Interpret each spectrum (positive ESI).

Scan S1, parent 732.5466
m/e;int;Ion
81.0701;0.018;
87.0442;0.040;C4H7O2+
97.0650;0.042;C6H9O+
99.0805;0.078;C6H11O+
101.0962;0.063;C6H13O+
115.0755;0.235;C6H11O2+
117.0911;1.000;C6H13O2+
157.1225;0.055;C9H17O2+
159.1382;0.027;
175.1330;0.423;C9H19O3+
233.1749;0.137;C12H25O4+
291.2170;0.036;
349.2579;0.011;
447.3474;0.058;
448.3503;0.021;
-> Likely PPG (12), CC(O)COC(C)COC(C)COC(C)COC(C)COC(C)COC(C)COC(C)COC(C)COC(C)COC(C)COC(C)CO (C36H74O13, [M+NH4]+). Class: Organooxygen compounds. Estimated probability 0.89. It comes off at 288 s.
Ranked candidates for C36H74O13 [M+NH4]+: PPG (12), CC(O)COC(C)COC(C)COC(C)COC(C)COC(C)COC(C)COC(C)COC(C)COC(C)COC(C)COC(C)CO (89%); something else (11%)

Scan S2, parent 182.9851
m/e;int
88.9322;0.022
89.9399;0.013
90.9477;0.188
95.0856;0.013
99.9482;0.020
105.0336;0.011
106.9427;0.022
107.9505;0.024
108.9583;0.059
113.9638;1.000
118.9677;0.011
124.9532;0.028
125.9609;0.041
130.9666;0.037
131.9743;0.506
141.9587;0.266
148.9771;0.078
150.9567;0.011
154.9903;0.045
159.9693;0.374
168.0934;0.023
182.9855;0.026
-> Likely inorganic or metal-containing ion. Estimated probability 0.80. It comes off at 291 s.

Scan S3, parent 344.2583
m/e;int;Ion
96.9961;0.011;
103.0604;0.013;
107.0496;0.012;
109.1014;0.014;
121.1017;0.014;
123.1169;0.013;
130.0862;0.012;
134.1212;0.012;
141.0910;0.023;
151.1109;0.012;
173.0819;0.013;
197.0965;0.057;
215.1070;1.000;C14H15O2+
257.1538;0.747;C17H21O2+ loss of C5H13N
260.2038;0.012;
283.2829;0.016;
299.2004;0.186;C20H27O2+ loss of C2H7N
302.0941;0.086;
306.1441;0.019;
-> Tentative composition C22H34NO2+. Estimated probability 0.81. It comes off at 293 s.

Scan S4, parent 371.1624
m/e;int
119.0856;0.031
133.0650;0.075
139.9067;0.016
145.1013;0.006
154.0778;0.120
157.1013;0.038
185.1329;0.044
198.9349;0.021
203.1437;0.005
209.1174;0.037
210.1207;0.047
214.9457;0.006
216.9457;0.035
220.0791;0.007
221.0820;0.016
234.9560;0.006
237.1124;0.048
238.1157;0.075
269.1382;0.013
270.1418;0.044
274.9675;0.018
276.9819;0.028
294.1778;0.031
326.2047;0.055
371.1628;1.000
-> Likely siloxane background ion. A better scan would help confirm this. Estimated probability 0.93. It comes off at 293 s.

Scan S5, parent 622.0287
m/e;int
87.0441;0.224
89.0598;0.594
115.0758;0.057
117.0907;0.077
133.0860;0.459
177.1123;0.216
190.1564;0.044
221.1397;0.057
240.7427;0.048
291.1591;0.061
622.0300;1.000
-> Fragments with one fitting formula: 133.0860 C6H13O3+, 115.0758 C6H11O2+, 89.0598 C4H9O2+, 87.0441 C4H7O2+. Commonly read as 133.0860 (polyethylene glycol unit), 89.0598 (polyethylene glycol unit), though other structures fit. No confident formula. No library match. It comes off at 297 s.

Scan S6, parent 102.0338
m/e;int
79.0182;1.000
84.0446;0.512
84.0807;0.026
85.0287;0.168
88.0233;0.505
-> No confident formula. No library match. It comes off at 302 s.

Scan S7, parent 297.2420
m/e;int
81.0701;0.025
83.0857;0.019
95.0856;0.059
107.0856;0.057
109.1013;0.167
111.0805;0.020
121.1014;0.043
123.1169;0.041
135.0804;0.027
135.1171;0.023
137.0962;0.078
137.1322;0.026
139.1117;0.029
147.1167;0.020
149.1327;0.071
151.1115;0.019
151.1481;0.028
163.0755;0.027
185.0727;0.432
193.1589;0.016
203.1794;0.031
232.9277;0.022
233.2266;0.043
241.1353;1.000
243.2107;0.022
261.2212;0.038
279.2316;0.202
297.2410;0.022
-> Ion C18H33O3+, likely [M+H]+ of C18H32O3; structure open. Some main peaks are unassigned, so the spectrum may be mixed. It comes off at 303 s.

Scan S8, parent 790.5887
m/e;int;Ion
81.0700;0.024;
87.0443;0.045;C4H7O2+
97.0650;0.047;C6H9O+
99.0805;0.103;C6H11O+
101.0962;0.068;C6H13O+
115.0755;0.260;C6H11O2+
117.0911;1.000;C6H13O2+
157.1224;0.059;C9H17O2+
159.1380;0.031;
175.1330;0.435;C9H19O3+
215.1647;0.011;
233.1750;0.145;C12H25O4+
291.2160;0.031;
447.3480;0.053;
448.3513;0.019;
-> Likely CC(O)COC(C)COC(C)COC(C)COC(C)COC(C)COC(C)COC(C)COC(C)COC(C)COC(C)COC(C)COC(C)CO (C39H80O14, [M+NH4]+). Estimated probability 0.76. It comes off at 304 s.
Ranked candidates for C39H80O14 [M+NH4]+: CC(O)COC(C)COC(C)COC(C)COC(C)COC(C)COC(C)COC(C)COC(C)COC(C)COC(C)COC(C)COC(C)CO (76%); something else (24%)

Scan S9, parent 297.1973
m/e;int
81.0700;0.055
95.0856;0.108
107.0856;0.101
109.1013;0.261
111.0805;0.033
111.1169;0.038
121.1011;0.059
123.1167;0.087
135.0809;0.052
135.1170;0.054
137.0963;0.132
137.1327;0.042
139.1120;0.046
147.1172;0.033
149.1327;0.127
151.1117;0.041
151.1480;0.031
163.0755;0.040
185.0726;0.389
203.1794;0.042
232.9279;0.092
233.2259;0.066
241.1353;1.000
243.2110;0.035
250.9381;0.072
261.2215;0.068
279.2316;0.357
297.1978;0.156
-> Tentative composition C19H25N2O+. May be an in-source fragment. It comes off at 304 s.

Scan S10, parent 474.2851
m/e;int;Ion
78.1132;0.013;
83.0492;0.015;
85.0284;0.014;
87.0442;0.022;
88.0756;0.016;
89.0600;0.017;
89.1076;0.018;
105.0702;0.026;
107.0855;0.093;C8H11+
111.0443;0.020;
119.0856;0.580;C9H11+
120.0888;0.155;
126.9755;0.015;
129.0547;0.035;
133.0646;0.072;C9H9O+
133.1014;0.193;C10H13+
135.0805;0.415;C9H11O+
146.9401;0.014;
147.0653;0.014;
159.1168;0.105;C12H15+
161.1327;1.000;C12H17+
176.2142;0.014;
177.1277;0.084;C12H17O+
245.0847;0.016;
387.1503;0.078;
405.1618;0.101;
433.1342;0.030;
451.1438;0.078;
-> Ion C27H40NO6+, likely [M+NH4]+ of C27H36O6; structure open. Estimated probability 0.81. It comes off at 306 s.

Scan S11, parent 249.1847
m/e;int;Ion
133.0646;0.008;
137.0597;0.113;C8H9O2+
175.1116;0.011;
193.1223;0.711;C12H17O2+ (piece *c1cc(C(C)=O)cc(C(C)(C)C)c1O)
249.1848;1.000;C16H25O2+ (precursor)
-> Likely 3',5'-Bis(tert-butyl)-4'-hydroxyacetophenone, CC(=O)c1cc(C(C)(C)C)c(O)c(C(C)(C)C)c1 (C16H24O2, [M+H]+). Estimated probability 0.86. It comes off at 307 s.
Ranked candidates for C16H24O2 [M+H]+: 3',5'-Bis(tert-butyl)-4'-hydroxyacetophenone, CC(=O)c1cc(C(C)(C)C)c(O)c(C(C)(C)C)c1 (86%); 1-(3,5-dibutyl-4-hydroxyphenyl)ethanone, CCCCc1cc(C(C)=O)cc(CCCC)c1O (4%); something else (10%)

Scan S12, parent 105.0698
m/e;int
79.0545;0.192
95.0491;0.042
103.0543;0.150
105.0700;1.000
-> The ion is C8H9+. It comes off at 308 s.

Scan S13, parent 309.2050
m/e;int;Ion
83.0857;0.035;
85.0286;0.855;C4H5O2+
87.0442;0.120;C4H7O2+
95.0856;0.019;
115.0391;0.910;C5H7O3+
119.0855;0.023;
121.1011;0.028;
133.1013;0.075;C10H13+
137.0595;0.032;
137.0961;0.027;
147.1171;0.022;
151.1113;0.016;
157.1013;0.015;
161.0962;0.117;C11H13O+
165.0548;0.094;C9H9O3+
175.1120;0.329;C12H15O+
179.1068;0.032;
188.0833;0.016;
193.1224;0.158;C12H17O2+
203.1067;0.133;
221.1175;1.000;C13H17O3+ loss of C5H12O
235.1330;0.014;
249.1852;0.027;
253.1435;0.198;C14H21O4+ loss of C4H8
259.1688;0.014;
277.1789;0.040;
291.2307;0.019;
309.2051;0.111;C18H29O4+ (precursor)
-> Ion C18H29O4+, likely [M+H]+ of C18H28O4; structure open. Estimated probability 0.84. It comes off at 308 s.

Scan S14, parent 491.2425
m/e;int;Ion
177.0912;0.175;C11H13O2+
239.0705;0.097;C15H11O3+
257.0810;1.000;C15H13O4+
299.0913;0.025;
299.1271;0.224;C18H19O4+
341.1386;0.051;C20H21O5+
449.2326;0.023;
-> Ion C30H35O6+, likely [M+H]+ of C30H34O6; structure open. Estimated probability 0.76. It comes off at 308 s.

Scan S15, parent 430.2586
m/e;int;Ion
87.0441;0.056;C4H7O2+
89.0598;0.231;
90.0632;0.030;
93.0699;0.029;
119.0855;0.080;C9H11+
121.0648;0.158;C8H9O+
122.0681;0.045;
131.0704;0.019;
133.0648;1.000;C9H9O+
133.0857;0.110;
134.0889;0.027;
135.0805;0.017;
147.0799;0.027;
165.0912;0.058;C10H13O2+
166.0952;0.015;
177.1124;0.024;
209.1176;0.015;
216.1236;0.017;
223.0502;0.016;
233.1899;0.018;
251.1277;0.191;C14H19O4+
277.2164;0.021;
278.2186;0.017;
372.1665;0.016;
-> Tentative composition C25H36NO5+. Estimated probability 0.66. It comes off at 309 s.

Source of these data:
Species: Homo sapiens
Acquired on: Q Exactive
Material: tooth powder
Method: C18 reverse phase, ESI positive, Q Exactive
Extract: methanol-water (1:1)
Clinical group: no disease reported
Dataset: phase2 1000 teeth
